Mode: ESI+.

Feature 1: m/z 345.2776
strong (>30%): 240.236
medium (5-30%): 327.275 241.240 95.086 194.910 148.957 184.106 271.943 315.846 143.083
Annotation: By mass alone: 95.086 C7H11+. RT 4.6 min.

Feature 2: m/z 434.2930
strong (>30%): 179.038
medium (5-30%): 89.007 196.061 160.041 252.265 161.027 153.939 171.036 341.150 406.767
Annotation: Ion formula probably C22H44NO5S+. RT 6.5 min.
Peaks:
179.038 C6H11O4S+

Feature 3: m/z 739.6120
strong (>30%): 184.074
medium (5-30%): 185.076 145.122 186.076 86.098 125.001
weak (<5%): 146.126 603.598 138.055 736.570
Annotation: Ion C43H84N2O5P+, likely [M+H-H2O]+ of C43H85N2O6P; structure open. RT 7.0 min.
Peaks:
86.098 C5H12N+
125.001 C2H6O4P+
184.074 C5H15NO4P+

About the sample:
Source: Bacteroides dorei
Acquired on: maXis
Material: bacterial culture
Extract: methanol
Method: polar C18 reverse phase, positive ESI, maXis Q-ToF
Strain: Bacteroides dorei CL03T12C01
Medium: fecal culture medium with bile salts
Time: 72 h anaerobic incubation
Dataset: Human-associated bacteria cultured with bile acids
